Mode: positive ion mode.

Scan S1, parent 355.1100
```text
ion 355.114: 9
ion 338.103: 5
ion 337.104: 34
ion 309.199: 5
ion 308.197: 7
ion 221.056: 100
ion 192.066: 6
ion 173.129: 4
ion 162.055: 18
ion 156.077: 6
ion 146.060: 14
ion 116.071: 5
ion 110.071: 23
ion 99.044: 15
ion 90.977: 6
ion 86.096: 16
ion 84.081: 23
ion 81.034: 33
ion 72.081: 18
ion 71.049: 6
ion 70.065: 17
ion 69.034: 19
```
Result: Small ions: 86.096 C5H12N+, 84.081 C5H10N+, 72.081 C4H10N+, 70.065 C4H8N+. Formula: undetermined. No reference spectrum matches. RT 1.1 min.

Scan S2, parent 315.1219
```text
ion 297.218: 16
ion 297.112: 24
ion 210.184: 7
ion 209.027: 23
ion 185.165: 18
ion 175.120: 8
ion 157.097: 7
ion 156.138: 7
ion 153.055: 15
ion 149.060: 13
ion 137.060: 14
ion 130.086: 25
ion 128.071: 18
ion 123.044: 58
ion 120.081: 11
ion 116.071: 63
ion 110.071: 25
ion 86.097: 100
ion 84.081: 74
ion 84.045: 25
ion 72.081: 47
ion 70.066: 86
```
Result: Neutral losses: H2O to 297.112. Small ions: 120.081 C8H10N+, 116.071 C5H10NO2+, 86.097 C5H12N+, 84.081 C5H10N+, 84.045 C4H6NO+, 72.081 C4H10N+, 70.066 C4H8N+. Formula: undetermined. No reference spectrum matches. RT 2.0 min.

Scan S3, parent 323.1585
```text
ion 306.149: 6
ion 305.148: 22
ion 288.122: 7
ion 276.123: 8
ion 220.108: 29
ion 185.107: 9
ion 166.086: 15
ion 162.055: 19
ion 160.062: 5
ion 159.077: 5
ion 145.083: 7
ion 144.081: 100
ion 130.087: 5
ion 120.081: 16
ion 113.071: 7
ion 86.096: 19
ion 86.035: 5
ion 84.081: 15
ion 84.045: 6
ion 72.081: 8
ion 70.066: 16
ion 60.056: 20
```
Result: Best ion formula, uncertain: C16H23N2O5+. (p = 0.67). RT 1.1 min.
Peak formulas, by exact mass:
- 70.066: C4H8N+
- 72.081: C4H10N+
- 84.045: C4H6NO+
- 84.081: C5H10N+
- 86.096: C5H12N+
- 113.071: C5H9N2O+
- 120.081: C8H10N+
- 130.087: C6H12NO2+
- 144.081: C10H10N+
- 159.077: C6H11N2O3+
- 162.055: C9H8NO2+
- 166.086: C9H12NO2+
- 185.107: C12H13N2+
- 276.123: C15H18NO4+ loss of CH5NO
- 288.122: C16H18NO4+ loss of H2O + NH3
- 305.148: C16H21N2O4+ loss of H2O

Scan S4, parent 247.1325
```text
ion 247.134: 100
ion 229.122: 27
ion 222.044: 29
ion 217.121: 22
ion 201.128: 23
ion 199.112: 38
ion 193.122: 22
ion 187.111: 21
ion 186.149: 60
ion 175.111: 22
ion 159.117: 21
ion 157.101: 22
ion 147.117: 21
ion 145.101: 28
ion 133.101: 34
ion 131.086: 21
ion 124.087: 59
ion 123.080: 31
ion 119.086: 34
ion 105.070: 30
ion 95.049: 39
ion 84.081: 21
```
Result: Neutral losses: H2O to 229.122, CH2O to 217.121, CH2O2 to 201.128, C2H4O2 to 187.111. Small ions: 159.117 C12H15+, 157.101 C12H13+, 147.117 C11H15+, 145.101 C11H13+, 133.101 C10H13+, 131.086 C10H11+, 119.086 C9H11+, 105.070 C8H9+, 84.081 C5H10N+. Formula: undetermined. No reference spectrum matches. RT 2.0 min.

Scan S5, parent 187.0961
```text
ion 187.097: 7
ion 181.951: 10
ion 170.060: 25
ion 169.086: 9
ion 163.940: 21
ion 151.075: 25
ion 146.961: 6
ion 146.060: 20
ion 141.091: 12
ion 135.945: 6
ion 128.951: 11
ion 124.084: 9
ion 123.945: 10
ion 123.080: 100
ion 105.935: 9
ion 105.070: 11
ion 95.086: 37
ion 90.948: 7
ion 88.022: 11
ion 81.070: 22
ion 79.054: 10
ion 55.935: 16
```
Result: Ion C9H15O4+, likely [M+H]+ of C9H14O4; structure open. This scan alone may not settle the call. (p = 0.74). RT 1.5 min.
Peak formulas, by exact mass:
- 79.054: C6H7+
- 81.070: C6H9+
- 95.086: C7H11+ loss of C2H4O4
- 105.070: C8H9+ loss of CH6O4
- 123.080: C8H11O+ loss of CH2O2 + H2O
- 141.091: C8H13O2+ loss of CH2O2
- 151.075: C9H11O2+ loss of 2 H2O
- 169.086: C9H13O3+ loss of H2O
- 187.097: C9H15O4+ precursor

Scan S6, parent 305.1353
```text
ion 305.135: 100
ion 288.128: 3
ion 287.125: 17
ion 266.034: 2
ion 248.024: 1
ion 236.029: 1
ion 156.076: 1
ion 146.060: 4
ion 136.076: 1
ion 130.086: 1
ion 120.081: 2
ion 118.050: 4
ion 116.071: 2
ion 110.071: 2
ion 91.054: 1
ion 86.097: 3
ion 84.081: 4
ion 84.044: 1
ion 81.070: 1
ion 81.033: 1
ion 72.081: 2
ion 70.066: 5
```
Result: Neutral losses: H2O to 287.125. Small ions: 120.081 C8H10N+, 118.050 C4H8NO3+, 116.071 C5H10NO2+, 86.097 C5H12N+, 84.081 C5H10N+, 72.081 C4H10N+, 70.066 C4H8N+. Ranked ion formulas (unconfirmed): C12H21N2O7+, score 0.29. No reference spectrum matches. RT 2.0 min.

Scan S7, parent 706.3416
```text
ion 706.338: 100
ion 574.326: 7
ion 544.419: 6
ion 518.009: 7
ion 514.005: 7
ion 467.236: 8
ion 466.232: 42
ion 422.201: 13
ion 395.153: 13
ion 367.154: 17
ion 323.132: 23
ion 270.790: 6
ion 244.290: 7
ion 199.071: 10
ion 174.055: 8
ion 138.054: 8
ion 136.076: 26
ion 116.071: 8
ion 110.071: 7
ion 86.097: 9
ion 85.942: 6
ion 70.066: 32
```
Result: Ion C30H49N7NaO11+, likely [M+Na]+ of C30H49N7O11; structure open. This ion alone may not settle the call. (p = 0.85). RT 1.8 min.
Peak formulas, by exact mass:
- 70.066: C4H8N+
- 86.097: C5H12N+
- 110.071: C5H8N3+
- 116.071: C5H10NO2+
- 136.076: C8H10NO+
- 174.055: C10H8NO2+
- 706.338: C30H49N7NaO11+ precursor

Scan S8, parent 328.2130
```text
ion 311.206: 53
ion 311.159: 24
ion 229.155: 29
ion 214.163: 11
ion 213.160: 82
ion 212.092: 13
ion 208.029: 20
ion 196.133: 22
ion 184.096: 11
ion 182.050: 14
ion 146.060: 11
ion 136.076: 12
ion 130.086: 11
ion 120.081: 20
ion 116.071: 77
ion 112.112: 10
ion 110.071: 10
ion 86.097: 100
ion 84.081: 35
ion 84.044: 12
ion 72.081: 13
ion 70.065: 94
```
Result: Small ions: 120.081 C8H10N+, 116.071 C5H10NO2+, 112.112 C7H14N+, 86.097 C5H12N+, 84.081 C5H10N+, 84.044 C4H6NO+, 72.081 C4H10N+, 70.065 C4H8N+. Formula: undetermined. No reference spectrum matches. RT 2.0 min.

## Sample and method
Sample origin: Mus musculus
Mass spectrometer: Q Exactive
Preparation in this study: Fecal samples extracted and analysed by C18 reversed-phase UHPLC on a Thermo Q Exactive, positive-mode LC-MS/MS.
Strain: C57BL/6N
Treatment: sleep disruption
Medium: regular chow diet
Latitude and longitude as deposited: 42.06 N, 87.67 W
Time: before sleep disruption
Material: feces
Method: C18 RP UHPLC, Q Exactive, positive mode
Title: ONR MouseStudy
Tags: Sleep Disruption
MassIVE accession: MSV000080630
